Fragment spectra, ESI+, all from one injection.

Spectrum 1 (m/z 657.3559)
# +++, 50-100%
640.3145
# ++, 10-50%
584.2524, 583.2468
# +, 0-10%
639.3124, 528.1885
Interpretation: Candidate ion formulas, none certain: C37H54O8P+, score 0.11. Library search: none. RT = 163 s

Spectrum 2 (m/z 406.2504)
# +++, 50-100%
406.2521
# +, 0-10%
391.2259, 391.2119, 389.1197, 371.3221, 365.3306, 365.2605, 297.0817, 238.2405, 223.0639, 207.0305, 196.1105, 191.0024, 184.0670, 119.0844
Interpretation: Best ion formula, uncertain: C30H32N+. This scan alone may not settle the call. RT = 216 s

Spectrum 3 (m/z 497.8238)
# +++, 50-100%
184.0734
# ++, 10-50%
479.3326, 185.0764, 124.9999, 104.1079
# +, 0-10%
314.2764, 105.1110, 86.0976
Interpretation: By mass alone: 104.1079 C5H14NO+, 86.0976 C5H12N+. Commonly read as 104.1079 (choline), though other structures fit. No formula scored well. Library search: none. RT = 96 s

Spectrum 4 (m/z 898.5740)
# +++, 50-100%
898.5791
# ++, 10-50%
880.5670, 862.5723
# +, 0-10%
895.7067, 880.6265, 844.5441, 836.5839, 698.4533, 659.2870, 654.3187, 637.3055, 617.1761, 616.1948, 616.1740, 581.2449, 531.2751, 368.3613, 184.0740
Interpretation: Mass differences fit H2O to 880.5670, 3 H2O to 844.5441. No formula scored well. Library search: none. RT = 166 s

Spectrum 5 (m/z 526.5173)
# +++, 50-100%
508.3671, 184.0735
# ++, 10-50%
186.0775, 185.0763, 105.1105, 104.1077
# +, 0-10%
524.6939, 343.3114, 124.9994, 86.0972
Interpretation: By mass alone: 104.1077 C5H14NO+, 86.0972 C5H12N+. Commonly read as 104.1077 (choline), though other structures fit. No formula scored well. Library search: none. RT = 142 s

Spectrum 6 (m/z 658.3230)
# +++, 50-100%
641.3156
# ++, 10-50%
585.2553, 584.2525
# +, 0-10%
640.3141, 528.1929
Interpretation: Candidate ion formulas, none certain: C39H46ClFN3O3+, score 0.34; C38H46FN3O4P+, score 0.34. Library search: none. RT = 163 s

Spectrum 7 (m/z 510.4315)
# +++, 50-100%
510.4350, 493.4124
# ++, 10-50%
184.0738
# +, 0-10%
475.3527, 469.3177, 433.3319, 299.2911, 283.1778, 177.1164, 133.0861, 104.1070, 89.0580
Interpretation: [M+NH4]+ of C27H56O7; a weak lead is CCCCCCCCCCCCCCCOCCOCCOCCOCCOCCOCCO or something close to it. Class: Organooxygen compounds. (p = 0.50). RT = 183 s.
Peak formulas, by exact mass: 493.4124 = C27H57O7+ (NH3 lost) | 510.4350 = precursor
Ranked candidates for C27H56O7 [M+NH4]+: CCCCCCCCCCCCCCCOCCOCCOCCOCCOCCOCCO (0.50) | not listed (0.50)

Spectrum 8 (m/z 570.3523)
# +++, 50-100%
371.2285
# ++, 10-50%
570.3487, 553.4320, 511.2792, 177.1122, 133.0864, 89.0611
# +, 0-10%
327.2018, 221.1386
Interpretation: The ion is C28H54NNaO7P+. This ion alone may not settle the call. RT = 118 s

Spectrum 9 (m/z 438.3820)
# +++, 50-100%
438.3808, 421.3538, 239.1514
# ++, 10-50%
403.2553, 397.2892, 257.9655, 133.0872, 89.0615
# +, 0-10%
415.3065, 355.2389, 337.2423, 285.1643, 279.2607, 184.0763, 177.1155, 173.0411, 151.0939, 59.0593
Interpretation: Ion C23H52NO6+, likely [M+NH4]+ of C23H48O6; structure open. RT = 221 s

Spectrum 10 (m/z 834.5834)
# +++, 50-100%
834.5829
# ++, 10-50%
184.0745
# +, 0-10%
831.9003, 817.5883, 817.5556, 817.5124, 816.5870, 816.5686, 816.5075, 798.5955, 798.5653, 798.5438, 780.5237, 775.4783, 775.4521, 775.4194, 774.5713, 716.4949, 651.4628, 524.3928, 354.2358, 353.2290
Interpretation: Best ion formula, uncertain: C44H85NO11P+. (p = 0.55). RT = 213 s.
Peak formulas, by exact mass: 184.0745 = C5H15NO4P+ | 353.2290 = C27H29+ | 651.4628 = C34H68O9P+ | 798.5438 = C44H79O10P+• | 798.5653 = C44H81NO9P+ (2 H2O lost) | 834.5829 = precursor

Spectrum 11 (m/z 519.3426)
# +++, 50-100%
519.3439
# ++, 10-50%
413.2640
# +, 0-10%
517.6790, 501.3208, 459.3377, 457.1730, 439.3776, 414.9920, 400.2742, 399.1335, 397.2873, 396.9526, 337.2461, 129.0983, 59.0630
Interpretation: Best ion formula, uncertain: C29H52KO5+. This ion alone may not settle the call. RT = 214 s

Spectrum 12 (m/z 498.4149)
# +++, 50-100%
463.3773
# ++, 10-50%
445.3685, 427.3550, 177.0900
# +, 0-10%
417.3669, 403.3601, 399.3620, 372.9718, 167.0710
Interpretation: Mass differences fit H2O + NH3 to 463.3773. Candidate ion formulas, none certain: C29H56NO5+, score 0.57. Under C29H56NO5+: fragment formulas: 463.3773 C29H51O4+, 445.3685 C29H49O3+, 403.3601 C27H47O2+, 399.3620 C28H47O+, 167.0710 C9H11O3+. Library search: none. RT = 217 s

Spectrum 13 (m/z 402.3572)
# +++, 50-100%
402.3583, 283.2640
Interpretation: Best ion formula, uncertain: C23H48NO4+. (p = 0.51). RT = 115 s.
Peak formulas, by exact mass: 283.2640 = C18H35O2+ | 402.3583 = precursor

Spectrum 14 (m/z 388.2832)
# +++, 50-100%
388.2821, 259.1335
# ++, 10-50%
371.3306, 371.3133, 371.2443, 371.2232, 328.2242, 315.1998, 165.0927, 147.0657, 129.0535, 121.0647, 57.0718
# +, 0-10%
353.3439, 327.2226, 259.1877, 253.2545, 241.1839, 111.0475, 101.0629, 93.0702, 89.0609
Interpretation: By mass alone: 93.0702 C7H9+, 89.0609 C4H9O2+. No formula scored well. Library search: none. RT = 196 s

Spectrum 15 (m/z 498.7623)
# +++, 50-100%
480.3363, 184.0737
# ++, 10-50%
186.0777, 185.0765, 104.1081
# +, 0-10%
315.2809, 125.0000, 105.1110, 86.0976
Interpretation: By mass alone: 104.1081 C5H14NO+, 86.0976 C5H12N+. Commonly read as 104.1081 (choline), though other structures fit. No formula scored well. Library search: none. RT = 96 s

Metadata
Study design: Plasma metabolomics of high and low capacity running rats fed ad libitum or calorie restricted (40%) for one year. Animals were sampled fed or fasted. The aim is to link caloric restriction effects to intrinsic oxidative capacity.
Method: reversed phase LC-QTOF
Run type: pooled QC
Title: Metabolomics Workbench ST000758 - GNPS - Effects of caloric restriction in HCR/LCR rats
